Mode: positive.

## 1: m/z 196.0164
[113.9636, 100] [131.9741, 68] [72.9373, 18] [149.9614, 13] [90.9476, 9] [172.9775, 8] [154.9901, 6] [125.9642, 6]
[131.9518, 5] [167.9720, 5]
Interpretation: Likely inorganic or metal-containing ion. Retention 473 s.

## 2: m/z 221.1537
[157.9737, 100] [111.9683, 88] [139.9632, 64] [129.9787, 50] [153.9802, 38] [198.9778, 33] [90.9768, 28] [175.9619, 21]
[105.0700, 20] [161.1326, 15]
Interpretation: Ion formula probably C14H21O2+. This spectrum alone may not be enough to confirm it. Much of the strong signal is not assigned to this ion. Retention 488 s.

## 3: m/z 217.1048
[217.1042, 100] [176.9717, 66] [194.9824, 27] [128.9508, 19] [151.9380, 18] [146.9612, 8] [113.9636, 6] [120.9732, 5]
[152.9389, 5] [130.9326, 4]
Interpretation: Likely inorganic or metal-containing ion. Retention 487 s.

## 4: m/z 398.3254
[121.0647, 100][C8H9O+] [89.0597, 83] [71.0857, 73][C5H11+] [165.0910, 60][C10H13O2+] [271.1537, 53] [57.0703, 50][C4H9+] [85.1012, 44][C6H13+] [133.0854, 32]
[184.0729, 29][C9H12O4+•] [93.0699, 23][C7H9+]
Interpretation: Likely formula C23H40O4 ([M+NH4]+, ion C23H44NO4+). Class: Phenol ethers. Retention 479 s.

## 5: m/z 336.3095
[89.0597, 100] [151.0965, 63][C6H15O4+] [57.0703, 28][C4H9+] [71.0858, 28][C5H11+] [133.0858, 24] [85.1011, 16][C6H13+] [319.2827, 15] [95.0856, 11][C7H11+]
[97.1012, 9][C7H13+] [69.0702, 8][C5H9+]
Interpretation: [M+NH4]+ of C18H38O4; probably Triethylene Glycol Monododecyl Ether, CCCCCCCCCCCCOCCOCCOCCO or a near isomer. Class: Organooxygen compounds. Retention 491 s.
Candidates for C18H38O4 [M+NH4]+, with the chance of each: Triethylene Glycol Monododecyl Ether, CCCCCCCCCCCCOCCOCCOCCO: 0.79; 2-[2-[2-(10-methylundecoxy)ethoxy]ethoxy]ethanol, CC(C)CCCCCCCCCOCCOCCOCCO: 0.03; other: 0.18

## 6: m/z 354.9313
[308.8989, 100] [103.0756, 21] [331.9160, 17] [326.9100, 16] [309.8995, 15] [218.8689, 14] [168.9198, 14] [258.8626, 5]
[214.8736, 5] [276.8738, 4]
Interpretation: Likely inorganic or metal-containing ion. Retention 487 s.

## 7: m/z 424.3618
[89.0597, 100] [133.0857, 49] [71.0858, 27][C5H11+] [57.0703, 25][C4H9+] [85.1011, 20][C6H13+] [407.3362, 18][C22H47O6+ (NH3 lost)] [90.9767, 18] [239.1488, 12][C10H23O6+]
[177.1124, 6] [85.0286, 5][C4H5O2+]
Interpretation: [M+NH4]+ of C22H46O6; a weak lead is Laureth-5, CCCCCCCCCCCCOCCOCCOCCOCCOCCO or something close to it. Class: Organooxygen compounds. Retention 489 s.
Candidates for C22H46O6 [M+NH4]+, with the chance of each: Laureth-5, CCCCCCCCCCCCOCCOCCOCCOCCOCCO: 0.68; CCCCCC(C)CCCCCOCCOCCOCCOCCOCCO: 0.07; CCCCCCCCC(C)CCOCCOCCOCCOCCOCCO: 0.06; CCCCCCC(C)CCCCOCCOCCOCCOCCOCCO: 0.03; other: 0.16

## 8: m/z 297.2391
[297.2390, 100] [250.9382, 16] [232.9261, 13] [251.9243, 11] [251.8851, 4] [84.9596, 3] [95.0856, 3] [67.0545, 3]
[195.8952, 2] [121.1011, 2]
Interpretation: The ion is C16H34NaO3+. Another ion of the same compound would help confirm this. Retention 492 s.

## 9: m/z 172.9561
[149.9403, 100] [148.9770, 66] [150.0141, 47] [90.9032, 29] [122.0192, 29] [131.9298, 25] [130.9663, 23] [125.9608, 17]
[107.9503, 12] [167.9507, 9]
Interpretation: Likely inorganic or metal-containing ion. Retention 473 s.

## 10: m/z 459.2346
[371.1827, 100][C20H28NaO5+ (C4H8O2 lost)] [266.9096, 19] [89.0597, 18] [259.0571, 18][C12H12NaO5+] [248.9005, 17] [121.0646, 14][C8H9O+] [133.0858, 13] [315.1814, 13][C16H27O6+]
[165.0911, 9][C10H13O2+] [192.9113, 9]
Interpretation: Ion formula probably C24H36NaO7+. Retention 486 s.

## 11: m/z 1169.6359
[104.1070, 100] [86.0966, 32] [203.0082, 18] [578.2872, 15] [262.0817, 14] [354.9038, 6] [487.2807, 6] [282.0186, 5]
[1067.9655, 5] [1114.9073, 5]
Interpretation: By mass alone: 104.1070 C5H14NO+, 86.0966 C5H12N+. Possible markers: 104.1070 (choline), 86.0966 (leucine or isoleucine immonium). Retention 478 s.

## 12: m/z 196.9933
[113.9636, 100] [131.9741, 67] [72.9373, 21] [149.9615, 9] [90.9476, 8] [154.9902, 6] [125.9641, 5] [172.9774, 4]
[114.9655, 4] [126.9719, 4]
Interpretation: Likely inorganic or metal-containing ion. Retention 487 s.

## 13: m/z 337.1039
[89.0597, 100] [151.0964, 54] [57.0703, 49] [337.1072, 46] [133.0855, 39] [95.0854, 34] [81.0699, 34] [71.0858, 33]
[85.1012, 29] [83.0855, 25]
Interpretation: By mass alone: 95.0854 C7H11+, 89.0597 C4H9O2+, 85.1012 C6H13+, 83.0855 C6H11+, 81.0699 C6H9+, 71.0858 C5H11+, 57.0703 C4H9+. Possible markers: 89.0597 (polyethylene glycol unit). Ranked ion formulas (unconfirmed): C13H22O8P+ 0.40; C18H18NaO5+ 0.10. Retention 490 s.

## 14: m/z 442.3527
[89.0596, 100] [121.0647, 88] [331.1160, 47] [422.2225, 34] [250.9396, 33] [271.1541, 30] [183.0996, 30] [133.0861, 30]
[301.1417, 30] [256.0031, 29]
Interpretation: By mass alone: 133.0861 C6H13O3+, 121.0647 C8H9O+, 89.0596 C4H9O2+. Possible markers: 133.0861 (polyethylene glycol unit), 89.0596 (polyethylene glycol unit). Retention 480 s.

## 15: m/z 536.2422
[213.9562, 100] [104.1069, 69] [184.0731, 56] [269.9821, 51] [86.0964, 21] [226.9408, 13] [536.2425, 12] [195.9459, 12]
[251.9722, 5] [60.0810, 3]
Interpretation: By mass alone: 104.1069 C5H14NO+, 86.0964 C5H12N+. Possible markers: 104.1069 (choline). Retention 473 s.

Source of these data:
Source: Homo sapiens
Instrument: Q Exactive
Method: Kinetex 1.7 um C18
Material: serum (NIST SRM 1950)
Extract: 80% ethanol
Dose: dilution factor 1
Dataset: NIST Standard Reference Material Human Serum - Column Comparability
Tags: GNPS, NIST, Serum, Chromatography
